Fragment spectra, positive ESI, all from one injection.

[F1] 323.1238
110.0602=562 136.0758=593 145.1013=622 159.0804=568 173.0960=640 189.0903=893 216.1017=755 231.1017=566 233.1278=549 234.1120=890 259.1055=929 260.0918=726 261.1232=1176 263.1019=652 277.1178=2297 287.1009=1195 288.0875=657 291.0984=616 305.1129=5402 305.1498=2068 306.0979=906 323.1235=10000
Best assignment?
Composition C15H19N2O6+; not identified further. Elutes at 2.3 min.

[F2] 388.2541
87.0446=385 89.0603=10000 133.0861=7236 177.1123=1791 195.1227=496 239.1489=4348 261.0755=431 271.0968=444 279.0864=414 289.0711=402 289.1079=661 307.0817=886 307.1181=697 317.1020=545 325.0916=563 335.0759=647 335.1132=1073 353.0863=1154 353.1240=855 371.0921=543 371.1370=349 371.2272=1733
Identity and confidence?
Likely Octaethylene glycol, OCCOCCOCCOCCOCCOCCOCCOCCO or a close isomer (C16H34O9, [M+NH4]+). Elutes at 2.3 min.
Peaks: 239.1489: C10H23O6+; 195.1227: C8H19O5+; 177.1123: C8H17O4+; 133.0861: C6H13O3+; 89.0603: C4H9O2+
Chance of each structure for C16H34O9 [M+NH4]+: Octaethylene glycol, OCCOCCOCCOCCOCCOCCOCCOCCO, p=0.49; none of these, p=0.51

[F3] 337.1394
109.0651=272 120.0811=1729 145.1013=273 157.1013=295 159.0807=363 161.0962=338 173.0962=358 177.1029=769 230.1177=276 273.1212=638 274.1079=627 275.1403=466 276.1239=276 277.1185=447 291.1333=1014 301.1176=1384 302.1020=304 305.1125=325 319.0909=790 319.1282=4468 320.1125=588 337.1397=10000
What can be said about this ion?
Composition C16H21N2O6+; not identified further. Elutes at 2.3 min.

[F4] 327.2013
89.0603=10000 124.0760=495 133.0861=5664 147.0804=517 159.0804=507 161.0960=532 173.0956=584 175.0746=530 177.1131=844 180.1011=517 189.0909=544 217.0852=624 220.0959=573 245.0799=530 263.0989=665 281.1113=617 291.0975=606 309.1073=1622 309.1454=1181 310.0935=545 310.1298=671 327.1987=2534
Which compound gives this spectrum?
Tentatively heptaethylene glycol, OCCOCCOCCOCCOCCOCCOCCO (C14H30O8, [M+H]+). This scan alone may not settle the call. Elutes at 2.3 min.
Peaks: 327.1987: C14H31O8+ precursor; 177.1131: C8H17O4+; 161.0960: C11H13O+; 159.0804: C11H11O+; 147.0804: C10H11O+; 133.0861: C6H13O3+; 89.0603: C4H9O2+
Chance of each structure for C14H30O8 [M+H]+: heptaethylene glycol, OCCOCCOCCOCCOCCOCCOCCO, p=0.57; none of these, p=0.43

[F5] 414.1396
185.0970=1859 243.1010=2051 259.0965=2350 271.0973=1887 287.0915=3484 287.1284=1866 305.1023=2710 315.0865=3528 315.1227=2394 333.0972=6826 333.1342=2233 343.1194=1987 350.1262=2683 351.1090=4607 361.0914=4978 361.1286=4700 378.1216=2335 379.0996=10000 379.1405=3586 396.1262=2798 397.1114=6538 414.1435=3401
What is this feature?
C18H24NO10+; most likely C18H20O10 as [M+NH4]+. No structure assigned. Elutes at 2.3 min.
Peaks: 414.1435: C18H24NO10+ precursor; 351.1090: C17H19O8+; 333.0972: C17H17O7+; 315.0865: C17H15O6+; 305.1023: C16H17O6+; 287.1284: C17H19O4+; 287.0915: C16H15O5+; 271.0973: C16H15O4+; 259.0965: C15H15O4+; 185.0970: C13H13O+

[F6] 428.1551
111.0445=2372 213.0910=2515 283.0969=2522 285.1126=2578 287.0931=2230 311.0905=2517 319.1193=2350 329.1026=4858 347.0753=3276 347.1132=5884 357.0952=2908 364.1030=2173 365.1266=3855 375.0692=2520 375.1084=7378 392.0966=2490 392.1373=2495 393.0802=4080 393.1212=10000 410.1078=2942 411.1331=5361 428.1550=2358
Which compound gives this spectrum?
Composition C19H26NO10+; not identified further. This scan alone may not settle the call. Elutes at 2.3 min.

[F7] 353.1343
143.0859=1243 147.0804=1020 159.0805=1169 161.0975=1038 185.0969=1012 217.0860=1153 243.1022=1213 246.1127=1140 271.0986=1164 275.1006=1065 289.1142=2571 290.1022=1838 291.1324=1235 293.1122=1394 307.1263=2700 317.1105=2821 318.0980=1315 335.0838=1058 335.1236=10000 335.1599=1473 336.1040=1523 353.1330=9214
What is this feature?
Mass differences fit H2O + NH3 to 318.0980. Fragments with one fitting formula: 159.0805 C11H11O+, 143.0859 C11H11+. Elutes at 2.3 min.

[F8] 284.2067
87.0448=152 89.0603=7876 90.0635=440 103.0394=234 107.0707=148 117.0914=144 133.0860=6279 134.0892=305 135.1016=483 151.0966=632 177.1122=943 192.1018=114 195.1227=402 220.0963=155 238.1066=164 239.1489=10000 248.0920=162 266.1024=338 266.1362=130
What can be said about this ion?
Tentatively 3,6,9,12,15-Pentaoxaheptadecan-1-ol, CCOCCOCCOCCOCCOCCO (C12H26O6, [M+NH4]+). Elutes at 2.3 min.
Peaks: 239.1489: C10H23O6+; 195.1227: C8H19O5+; 151.0966: C6H15O4+; 135.1016: C6H15O3+; 133.0860: C6H13O3+; 89.0603: C4H9O2+
Chance of each structure for C12H26O6 [M+NH4]+: 3,6,9,12,15-Pentaoxaheptadecan-1-ol, CCOCCOCCOCCOCCOCCO, p=0.55; none of these, p=0.45

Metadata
Source given for the study: environmental samples
Acquired on: Q Exactive
Preparation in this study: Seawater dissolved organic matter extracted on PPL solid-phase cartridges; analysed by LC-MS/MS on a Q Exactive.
Extract: PPL solid phase extraction
Material: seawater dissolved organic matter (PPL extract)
Setting: coastal survey (MBHUI)
Title: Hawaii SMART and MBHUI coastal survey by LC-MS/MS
